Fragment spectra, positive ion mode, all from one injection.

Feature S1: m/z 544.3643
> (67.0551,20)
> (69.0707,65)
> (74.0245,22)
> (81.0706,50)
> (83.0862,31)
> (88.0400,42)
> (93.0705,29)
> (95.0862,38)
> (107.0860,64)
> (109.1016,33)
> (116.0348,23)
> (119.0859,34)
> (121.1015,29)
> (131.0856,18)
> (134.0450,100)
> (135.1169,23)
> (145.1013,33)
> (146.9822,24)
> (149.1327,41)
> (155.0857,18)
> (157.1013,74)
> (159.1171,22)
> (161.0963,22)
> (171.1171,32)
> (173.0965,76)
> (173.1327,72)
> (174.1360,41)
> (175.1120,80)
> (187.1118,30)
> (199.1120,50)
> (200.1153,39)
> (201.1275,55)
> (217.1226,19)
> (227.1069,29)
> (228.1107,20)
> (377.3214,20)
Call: By mass alone: 173.1327 C13H17+, 171.1171 C13H15+, 159.1171 C12H15+, 157.1013 C12H13+, 155.0857 C12H11+, 145.1013 C11H13+, 131.0856 C10H11+, 121.1015 C9H13+, 119.0859 C9H11+, 116.0348 C4H6NO3+, 109.1016 C8H13+, 107.0860 C8H11+, 95.0862 C7H11+, 93.0705 C7H9+, 88.0400 C3H6NO2+, 83.0862 C6H11+, 81.0706 C6H9+, 74.0245 C2H4NO2+, 69.0707 C5H9+, 67.0551 C5H7+. RT 2435 s.

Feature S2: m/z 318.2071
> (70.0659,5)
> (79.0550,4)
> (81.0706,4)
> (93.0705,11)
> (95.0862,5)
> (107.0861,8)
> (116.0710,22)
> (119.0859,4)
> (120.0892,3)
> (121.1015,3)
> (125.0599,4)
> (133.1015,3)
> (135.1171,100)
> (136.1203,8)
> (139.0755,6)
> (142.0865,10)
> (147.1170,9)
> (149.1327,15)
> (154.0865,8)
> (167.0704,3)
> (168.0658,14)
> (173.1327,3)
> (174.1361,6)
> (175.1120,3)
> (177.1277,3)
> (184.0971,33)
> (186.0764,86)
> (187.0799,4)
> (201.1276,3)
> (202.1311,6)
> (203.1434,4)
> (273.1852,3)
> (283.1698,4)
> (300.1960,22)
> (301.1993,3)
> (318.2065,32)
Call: By mass alone: 147.1170 C11H15+, 116.0710 C5H10NO2+, 107.0861 C8H11+, 93.0705 C7H9+, 70.0659 C4H8N+. RT 2435 s.

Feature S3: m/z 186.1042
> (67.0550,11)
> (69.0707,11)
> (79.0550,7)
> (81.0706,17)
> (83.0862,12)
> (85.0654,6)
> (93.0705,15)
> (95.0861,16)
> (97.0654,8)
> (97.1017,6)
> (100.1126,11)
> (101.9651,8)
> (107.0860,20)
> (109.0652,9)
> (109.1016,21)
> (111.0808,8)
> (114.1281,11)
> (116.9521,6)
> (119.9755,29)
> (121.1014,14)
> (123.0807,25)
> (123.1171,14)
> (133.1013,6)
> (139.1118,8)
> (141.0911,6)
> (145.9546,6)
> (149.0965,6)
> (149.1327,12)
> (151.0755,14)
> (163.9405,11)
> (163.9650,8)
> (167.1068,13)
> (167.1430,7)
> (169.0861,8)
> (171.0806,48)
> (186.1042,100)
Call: By mass alone: 133.1013 C10H13+, 123.1171 C9H15+, 121.1014 C9H13+, 109.1016 C8H13+, 107.0860 C8H11+, 100.1126 C6H14N+, 97.1017 C7H13+, 95.0861 C7H11+, 93.0705 C7H9+, 83.0862 C6H11+, 81.0706 C6H9+, 79.0550 C6H7+, 69.0707 C5H9+, 67.0550 C5H7+. RT 2430 s.

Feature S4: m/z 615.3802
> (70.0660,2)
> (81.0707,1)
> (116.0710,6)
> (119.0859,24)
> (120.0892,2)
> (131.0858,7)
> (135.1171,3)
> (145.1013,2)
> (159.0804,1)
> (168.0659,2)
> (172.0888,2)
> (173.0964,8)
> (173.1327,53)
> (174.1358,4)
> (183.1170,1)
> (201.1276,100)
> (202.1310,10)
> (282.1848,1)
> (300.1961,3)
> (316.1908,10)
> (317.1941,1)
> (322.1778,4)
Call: By mass alone: 173.1327 C13H17+, 131.0858 C10H11+, 119.0859 C9H11+, 116.0710 C5H10NO2+. RT 2431 s.

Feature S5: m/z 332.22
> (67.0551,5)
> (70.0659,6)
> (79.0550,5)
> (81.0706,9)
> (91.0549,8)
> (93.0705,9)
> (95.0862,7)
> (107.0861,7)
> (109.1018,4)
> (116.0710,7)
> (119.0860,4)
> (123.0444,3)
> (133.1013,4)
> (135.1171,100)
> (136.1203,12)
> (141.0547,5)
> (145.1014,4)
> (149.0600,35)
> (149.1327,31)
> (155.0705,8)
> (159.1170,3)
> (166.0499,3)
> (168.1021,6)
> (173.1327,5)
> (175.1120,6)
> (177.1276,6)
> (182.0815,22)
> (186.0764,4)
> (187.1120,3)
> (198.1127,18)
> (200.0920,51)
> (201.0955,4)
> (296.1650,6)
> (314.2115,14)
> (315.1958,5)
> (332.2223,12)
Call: By mass alone: 116.0710 C5H10NO2+, 107.0861 C8H11+, 95.0862 C7H11+, 93.0705 C7H9+, 91.0549 C7H7+, 81.0706 C6H9+, 70.0659 C4H8N+, 67.0551 C5H7+. RT 2439 s.

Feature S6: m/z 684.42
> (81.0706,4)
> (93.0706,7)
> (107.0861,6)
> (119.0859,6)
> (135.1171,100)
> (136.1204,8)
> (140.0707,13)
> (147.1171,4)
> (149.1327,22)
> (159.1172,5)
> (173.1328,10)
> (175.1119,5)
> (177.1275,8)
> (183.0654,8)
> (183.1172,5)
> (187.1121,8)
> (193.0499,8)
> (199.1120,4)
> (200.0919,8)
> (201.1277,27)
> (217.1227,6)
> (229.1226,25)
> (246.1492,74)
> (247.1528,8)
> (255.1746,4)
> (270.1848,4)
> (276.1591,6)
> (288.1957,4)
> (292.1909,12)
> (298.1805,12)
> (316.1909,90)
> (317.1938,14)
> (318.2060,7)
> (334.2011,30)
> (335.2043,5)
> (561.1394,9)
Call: By mass alone: 173.1328 C13H17+, 159.1172 C12H15+, 119.0859 C9H11+, 107.0861 C8H11+, 93.0706 C7H9+. RT 2436 s.

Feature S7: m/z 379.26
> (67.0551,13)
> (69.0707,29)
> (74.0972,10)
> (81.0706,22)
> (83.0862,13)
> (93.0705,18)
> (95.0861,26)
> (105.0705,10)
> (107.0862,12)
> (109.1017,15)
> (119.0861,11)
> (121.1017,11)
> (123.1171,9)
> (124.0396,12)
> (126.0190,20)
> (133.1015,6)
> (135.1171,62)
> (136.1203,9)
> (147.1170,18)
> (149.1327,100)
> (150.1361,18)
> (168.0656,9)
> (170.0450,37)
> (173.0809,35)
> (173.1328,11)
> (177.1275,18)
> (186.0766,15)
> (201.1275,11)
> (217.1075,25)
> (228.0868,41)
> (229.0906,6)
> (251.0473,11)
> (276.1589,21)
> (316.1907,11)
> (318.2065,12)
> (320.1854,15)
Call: By mass alone: 173.1328 C13H17+, 147.1170 C11H15+, 133.1015 C10H13+, 126.0190 C5H4NO3+, 123.1171 C9H15+, 121.1017 C9H13+, 119.0861 C9H11+, 109.1017 C8H13+, 107.0862 C8H11+, 105.0705 C8H9+, 95.0861 C7H11+, 93.0705 C7H9+, 83.0862 C6H11+, 81.0706 C6H9+, 74.0972 C4H12N+, 69.0707 C5H9+, 67.0551 C5H7+. RT 2436 s.

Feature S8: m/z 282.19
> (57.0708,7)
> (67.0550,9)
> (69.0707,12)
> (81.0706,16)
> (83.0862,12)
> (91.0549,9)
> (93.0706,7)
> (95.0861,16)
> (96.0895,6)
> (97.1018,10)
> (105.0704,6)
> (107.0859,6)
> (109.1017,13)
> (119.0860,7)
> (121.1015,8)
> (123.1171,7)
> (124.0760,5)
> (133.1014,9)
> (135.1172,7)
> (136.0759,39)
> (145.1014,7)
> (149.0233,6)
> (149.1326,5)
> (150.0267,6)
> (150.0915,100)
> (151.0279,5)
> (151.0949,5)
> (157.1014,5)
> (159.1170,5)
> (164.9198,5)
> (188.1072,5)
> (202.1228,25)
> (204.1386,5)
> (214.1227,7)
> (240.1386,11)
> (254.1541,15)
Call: By mass alone: 133.1014 C10H13+, 123.1171 C9H15+, 121.1015 C9H13+, 119.0860 C9H11+, 109.1017 C8H13+, 107.0859 C8H11+, 105.0704 C8H9+, 97.1018 C7H13+, 95.0861 C7H11+, 93.0706 C7H9+, 91.0549 C7H7+, 83.0862 C6H11+, 81.0706 C6H9+, 69.0707 C5H9+, 67.0550 C5H7+, 57.0708 C4H9+. RT 2432 s.

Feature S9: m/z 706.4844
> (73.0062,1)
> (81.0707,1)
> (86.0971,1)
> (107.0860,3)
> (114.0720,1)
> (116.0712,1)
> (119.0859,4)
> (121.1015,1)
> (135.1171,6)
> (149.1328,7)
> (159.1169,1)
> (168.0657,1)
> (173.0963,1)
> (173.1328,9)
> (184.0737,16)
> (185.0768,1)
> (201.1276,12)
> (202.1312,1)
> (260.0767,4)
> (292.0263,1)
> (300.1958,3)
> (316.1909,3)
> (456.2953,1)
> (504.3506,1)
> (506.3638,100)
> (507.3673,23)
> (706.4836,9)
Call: By mass alone: 173.1328 C13H17+. RT 2439 s.

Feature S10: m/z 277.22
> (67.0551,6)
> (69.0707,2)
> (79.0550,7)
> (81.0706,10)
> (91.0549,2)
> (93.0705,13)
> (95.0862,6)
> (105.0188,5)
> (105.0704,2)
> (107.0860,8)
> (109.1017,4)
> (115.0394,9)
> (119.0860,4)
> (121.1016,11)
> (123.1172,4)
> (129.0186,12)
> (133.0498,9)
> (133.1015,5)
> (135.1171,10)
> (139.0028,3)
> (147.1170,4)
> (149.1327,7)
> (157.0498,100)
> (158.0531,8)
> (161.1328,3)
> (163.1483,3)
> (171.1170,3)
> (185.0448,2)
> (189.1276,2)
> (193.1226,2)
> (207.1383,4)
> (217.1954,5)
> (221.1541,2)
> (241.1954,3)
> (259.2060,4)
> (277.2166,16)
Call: By mass alone: 67.0551 C5H7+. RT 2434 s.

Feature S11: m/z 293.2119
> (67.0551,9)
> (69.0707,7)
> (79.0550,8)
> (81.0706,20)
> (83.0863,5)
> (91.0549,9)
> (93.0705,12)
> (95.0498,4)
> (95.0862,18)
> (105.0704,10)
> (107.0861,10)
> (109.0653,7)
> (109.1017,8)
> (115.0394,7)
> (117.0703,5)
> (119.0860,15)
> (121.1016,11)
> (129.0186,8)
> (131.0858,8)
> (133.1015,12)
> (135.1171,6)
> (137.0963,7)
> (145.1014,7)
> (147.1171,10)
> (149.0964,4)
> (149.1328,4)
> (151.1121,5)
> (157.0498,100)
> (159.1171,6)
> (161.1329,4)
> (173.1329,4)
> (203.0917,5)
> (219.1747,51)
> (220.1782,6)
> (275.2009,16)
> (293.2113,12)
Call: By mass alone: 159.1171 C12H15+, 147.1171 C11H15+, 145.1014 C11H13+, 133.1015 C10H13+, 131.0858 C10H11+, 121.1016 C9H13+, 119.0860 C9H11+, 115.0394 C5H7O3+, 109.1017 C8H13+, 109.0653 C7H9O+, 107.0861 C8H11+, 105.0704 C8H9+, 95.0862 C7H11+, 93.0705 C7H9+, 91.0549 C7H7+, 83.0863 C6H11+, 81.0706 C6H9+, 79.0550 C6H7+, 69.0707 C5H9+, 67.0551 C5H7+. RT 2438 s.

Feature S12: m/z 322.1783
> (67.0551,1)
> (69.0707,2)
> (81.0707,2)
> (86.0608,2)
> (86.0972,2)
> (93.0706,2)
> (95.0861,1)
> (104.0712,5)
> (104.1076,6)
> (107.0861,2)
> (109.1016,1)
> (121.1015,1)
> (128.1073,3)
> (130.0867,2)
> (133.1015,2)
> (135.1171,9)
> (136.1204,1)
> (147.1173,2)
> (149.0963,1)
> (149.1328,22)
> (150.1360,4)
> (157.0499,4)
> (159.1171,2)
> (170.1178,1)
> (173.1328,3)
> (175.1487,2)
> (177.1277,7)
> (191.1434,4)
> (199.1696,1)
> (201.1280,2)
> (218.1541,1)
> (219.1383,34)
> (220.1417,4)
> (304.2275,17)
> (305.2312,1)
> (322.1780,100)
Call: By mass alone: 173.1328 C13H17+, 159.1171 C12H15+, 147.1173 C11H15+, 128.1073 C7H14NO+, 104.1076 C5H14NO+, 104.0712 C4H10NO2+, 86.0972 C5H12N+, 86.0608 C4H8NO+, 81.0707 C6H9+. Commonly read as 104.1076 (choline), though other structures fit. RT 2435 s.

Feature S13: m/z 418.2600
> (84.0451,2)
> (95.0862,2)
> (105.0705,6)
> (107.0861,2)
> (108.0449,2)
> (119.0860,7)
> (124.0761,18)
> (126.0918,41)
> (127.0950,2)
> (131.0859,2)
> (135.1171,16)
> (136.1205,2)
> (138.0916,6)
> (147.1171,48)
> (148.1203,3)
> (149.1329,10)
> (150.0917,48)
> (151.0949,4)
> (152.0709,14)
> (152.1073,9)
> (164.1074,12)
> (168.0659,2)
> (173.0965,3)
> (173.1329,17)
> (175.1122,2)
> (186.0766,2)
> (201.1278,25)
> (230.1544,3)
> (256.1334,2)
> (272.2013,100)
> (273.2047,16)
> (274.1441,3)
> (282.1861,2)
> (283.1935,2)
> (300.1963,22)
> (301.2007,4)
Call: By mass alone: 173.1329 C13H17+, 147.1171 C11H15+, 126.0918 C7H12NO+, 124.0761 C7H10NO+, 119.0860 C9H11+, 105.0705 C8H9+. RT 2437 s.

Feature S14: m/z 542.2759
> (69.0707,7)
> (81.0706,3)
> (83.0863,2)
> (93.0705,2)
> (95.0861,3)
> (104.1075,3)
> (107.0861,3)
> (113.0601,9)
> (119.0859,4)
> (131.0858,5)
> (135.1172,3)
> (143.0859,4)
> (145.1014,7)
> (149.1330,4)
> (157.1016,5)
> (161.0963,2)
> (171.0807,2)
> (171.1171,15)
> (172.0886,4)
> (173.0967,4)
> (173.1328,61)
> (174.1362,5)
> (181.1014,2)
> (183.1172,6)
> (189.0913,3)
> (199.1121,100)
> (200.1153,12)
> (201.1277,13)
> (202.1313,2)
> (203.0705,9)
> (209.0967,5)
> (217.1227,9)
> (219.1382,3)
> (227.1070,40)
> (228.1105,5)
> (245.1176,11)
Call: By mass alone: 173.1328 C13H17+, 171.1171 C13H15+, 145.1014 C11H13+, 113.0601 C6H9O2+, 69.0707 C5H9+. RT 2437 s.

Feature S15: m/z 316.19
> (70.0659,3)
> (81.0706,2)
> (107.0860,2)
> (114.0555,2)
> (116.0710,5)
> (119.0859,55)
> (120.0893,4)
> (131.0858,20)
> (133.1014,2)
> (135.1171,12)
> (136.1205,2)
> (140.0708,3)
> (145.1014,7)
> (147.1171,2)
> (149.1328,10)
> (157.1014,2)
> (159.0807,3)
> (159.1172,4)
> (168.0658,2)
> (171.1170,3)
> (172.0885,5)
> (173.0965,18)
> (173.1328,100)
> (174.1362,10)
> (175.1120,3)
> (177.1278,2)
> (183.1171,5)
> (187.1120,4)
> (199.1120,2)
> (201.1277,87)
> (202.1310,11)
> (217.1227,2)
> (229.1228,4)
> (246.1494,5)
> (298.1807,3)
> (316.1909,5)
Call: By mass alone: 173.1328 C13H17+, 145.1014 C11H13+, 131.0858 C10H11+, 119.0859 C9H11+. RT 2435 s.

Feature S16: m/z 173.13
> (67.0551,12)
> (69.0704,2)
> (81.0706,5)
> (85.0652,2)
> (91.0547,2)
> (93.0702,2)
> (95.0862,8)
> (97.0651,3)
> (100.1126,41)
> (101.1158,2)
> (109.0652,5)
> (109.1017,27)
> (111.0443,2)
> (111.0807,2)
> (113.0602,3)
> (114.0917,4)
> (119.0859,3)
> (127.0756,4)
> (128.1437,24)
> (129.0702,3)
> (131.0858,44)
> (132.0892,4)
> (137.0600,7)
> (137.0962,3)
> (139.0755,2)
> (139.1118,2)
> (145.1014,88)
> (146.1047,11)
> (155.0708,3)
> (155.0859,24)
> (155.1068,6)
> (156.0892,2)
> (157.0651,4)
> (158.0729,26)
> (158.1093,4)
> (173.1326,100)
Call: By mass alone: 109.1017 C8H13+, 100.1126 C6H14N+, 95.0862 C7H11+, 81.0706 C6H9+, 67.0551 C5H7+. RT 2433 s.

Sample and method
Species: Aspergillus aculeatus
Mass spectrometer: Q Exactive
Dataset: FAC-MS A terreus
